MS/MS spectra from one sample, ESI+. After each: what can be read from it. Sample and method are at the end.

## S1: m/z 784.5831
784.578:999[C44H83NO8P+ precursor] 660.622:749 184.072:233[C5H15NO4P+] 391.282:170[C24H39O4+] 149.022:159[C8H5O3+] 279.156:44[C16H23O4+] 167.032:43[C8H7O4+] 209.078:42 492.408:40 191.068:29 725.493:21 767.604:16 601.519:14 579.531:11 185.074:10 492.330:10 660.481:10 660.542:9 724.594:9 475.294:8 363.164:8 186.080:8
Best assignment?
Likely formula C44H82NO8P ([M+H]+, ion C44H83NO8P+). It comes off at 534 s.

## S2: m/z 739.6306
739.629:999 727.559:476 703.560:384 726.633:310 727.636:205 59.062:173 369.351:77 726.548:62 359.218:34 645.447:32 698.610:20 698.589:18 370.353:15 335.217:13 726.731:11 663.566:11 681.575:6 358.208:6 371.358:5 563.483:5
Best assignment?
Tentative composition C47H83N2O4+. This ion alone may not settle the call. It comes off at 529 s.

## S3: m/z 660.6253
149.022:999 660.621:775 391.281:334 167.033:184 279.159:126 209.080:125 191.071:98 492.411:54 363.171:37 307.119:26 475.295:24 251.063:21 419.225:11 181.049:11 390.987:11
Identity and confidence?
Composition C41H83NNaO3+; not identified further. This ion alone may not settle the call. It comes off at 534 s.

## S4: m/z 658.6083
658.607:999[C41H81NNaO3+ precursor] 630.615:586[C40H81NNaO2+ loss of CO] 262.252:295 624.625:222 648.624:196 606.616:172[C40H80NO2+ loss of CHNaO] 646.607:139 264.268:105 618.617:69 612.602:51[C40H79NNaO+ loss of CH2O2] 280.261:42 646.453:32 250.250:27 600.604:23 478.390:21 252.270:20 282.279:18 284.293:16 340.358:15 656.492:14 266.283:12 368.389:12 646.555:10 628.610:8 302.307:7 588.621:7 618.532:6
What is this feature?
A weak lead: Cer 41:1;O2, C41H81NO3, [M+Na]+. It comes off at 521 s.

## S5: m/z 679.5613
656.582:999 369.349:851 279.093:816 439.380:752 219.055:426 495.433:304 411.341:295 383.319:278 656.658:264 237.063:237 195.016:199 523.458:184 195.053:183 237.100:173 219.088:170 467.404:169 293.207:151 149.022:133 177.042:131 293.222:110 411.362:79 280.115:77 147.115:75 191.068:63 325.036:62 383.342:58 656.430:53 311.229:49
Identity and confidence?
Composition C45H75O4+; not identified further. This scan alone may not settle the call. Much of the strong signal is not assigned to this ion. It comes off at 526 s.

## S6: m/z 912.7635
877.724:999[C57H97O6+ loss of H2O + NH3] 828.681:976[C55H90NO4+ loss of C2H12O3] 784.579:478 660.622:176 184.072:151 597.486:106[C39H65O4+] 595.468:66[C39H63O4+] 599.500:62[C39H67O4+] 601.516:51[C39H69O4+] 828.539:31 859.714:27 259.204:21 854.694:19 391.283:18 894.758:15 852.697:13 261.221:12 909.839:12 829.710:11 613.469:10
Identity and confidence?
Composition C57H102NO7+; not identified further. Class: Glycerolipids. This scan alone may not settle the call. It comes off at 535 s.

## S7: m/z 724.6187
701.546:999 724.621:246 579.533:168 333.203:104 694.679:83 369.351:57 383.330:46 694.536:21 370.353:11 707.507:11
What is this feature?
Likely formula C47H78O4 ([M+NH4]+, ion C47H82NO4+). Much of the strong signal is not assigned to this ion. It comes off at 532 s.

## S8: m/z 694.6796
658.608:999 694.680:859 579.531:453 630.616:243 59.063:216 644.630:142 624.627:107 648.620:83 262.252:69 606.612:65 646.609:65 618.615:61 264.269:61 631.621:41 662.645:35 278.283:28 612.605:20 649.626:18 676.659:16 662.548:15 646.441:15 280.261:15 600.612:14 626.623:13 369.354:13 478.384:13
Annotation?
Likely inorganic or metal-containing ion. It comes off at 522 s.

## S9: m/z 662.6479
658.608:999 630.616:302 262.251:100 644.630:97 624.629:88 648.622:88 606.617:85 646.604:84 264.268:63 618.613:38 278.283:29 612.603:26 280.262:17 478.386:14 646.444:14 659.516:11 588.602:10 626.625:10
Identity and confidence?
Likely inorganic or metal-containing ion. It comes off at 521 s.

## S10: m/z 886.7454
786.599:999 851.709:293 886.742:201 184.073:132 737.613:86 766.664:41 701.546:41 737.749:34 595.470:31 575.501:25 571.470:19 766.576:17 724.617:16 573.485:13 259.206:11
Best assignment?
Composition C55H100NO7+; not identified further. This scan alone may not settle the call. Much of the strong signal is not assigned to this ion. It comes off at 533 s.

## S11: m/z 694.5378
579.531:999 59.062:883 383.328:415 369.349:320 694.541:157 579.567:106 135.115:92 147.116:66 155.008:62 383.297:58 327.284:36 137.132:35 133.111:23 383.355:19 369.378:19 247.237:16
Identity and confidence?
Composition C37H77NO8P+; not identified further. It comes off at 531 s.

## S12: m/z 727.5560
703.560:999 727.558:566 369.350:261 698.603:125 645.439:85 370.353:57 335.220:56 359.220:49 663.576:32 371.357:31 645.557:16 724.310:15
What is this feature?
Tentative composition C47H76NaO4+. This ion alone may not settle the call. It comes off at 529 s.

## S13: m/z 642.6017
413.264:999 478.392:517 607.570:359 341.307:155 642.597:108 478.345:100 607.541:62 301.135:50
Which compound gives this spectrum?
Composition C39H80NO5+; not identified further. This scan alone may not settle the call. Much of the strong signal is not assigned to this ion. It comes off at 536 s.

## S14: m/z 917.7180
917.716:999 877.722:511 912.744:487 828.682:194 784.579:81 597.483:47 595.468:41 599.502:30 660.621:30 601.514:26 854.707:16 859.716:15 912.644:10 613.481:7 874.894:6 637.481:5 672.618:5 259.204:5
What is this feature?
Tentative composition C57H98NaO7+. It comes off at 535 s.

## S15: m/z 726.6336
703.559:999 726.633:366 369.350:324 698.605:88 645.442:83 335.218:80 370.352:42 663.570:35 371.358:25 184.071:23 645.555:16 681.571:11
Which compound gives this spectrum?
Tentative composition C47H84NO4+. This scan alone may not settle the call. Much of the strong signal is not assigned to this ion. It comes off at 529 s.

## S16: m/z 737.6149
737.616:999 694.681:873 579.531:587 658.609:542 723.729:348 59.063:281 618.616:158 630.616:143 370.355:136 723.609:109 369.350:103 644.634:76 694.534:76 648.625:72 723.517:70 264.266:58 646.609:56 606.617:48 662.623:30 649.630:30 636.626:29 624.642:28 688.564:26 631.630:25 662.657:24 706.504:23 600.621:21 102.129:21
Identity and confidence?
Tentative composition C47H81N2O4+. This ion alone may not settle the call. It comes off at 522 s.

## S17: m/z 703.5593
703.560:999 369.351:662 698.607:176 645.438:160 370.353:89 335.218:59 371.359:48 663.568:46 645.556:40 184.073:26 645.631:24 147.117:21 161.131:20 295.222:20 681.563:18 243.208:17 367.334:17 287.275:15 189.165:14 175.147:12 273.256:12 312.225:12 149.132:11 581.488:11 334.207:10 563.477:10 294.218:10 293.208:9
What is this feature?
Tentative composition C45H76NaO4+. It comes off at 528 s.

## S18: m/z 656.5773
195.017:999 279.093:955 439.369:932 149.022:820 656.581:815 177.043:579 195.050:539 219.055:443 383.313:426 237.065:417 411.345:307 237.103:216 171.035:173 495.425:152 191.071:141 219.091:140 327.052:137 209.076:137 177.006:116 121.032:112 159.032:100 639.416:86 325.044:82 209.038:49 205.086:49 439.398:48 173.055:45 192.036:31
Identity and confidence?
Tentative composition C39H78NO6+. This scan alone may not settle the call. It comes off at 526 s.

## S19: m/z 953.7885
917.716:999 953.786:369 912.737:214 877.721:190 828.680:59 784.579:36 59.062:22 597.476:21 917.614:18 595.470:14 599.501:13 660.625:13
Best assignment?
Tentative composition C59H105N2O7+. This ion alone may not settle the call. Much of the strong signal is not assigned to this ion. It comes off at 535 s.

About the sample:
Species: Homo sapiens
Material: plasma
Dataset: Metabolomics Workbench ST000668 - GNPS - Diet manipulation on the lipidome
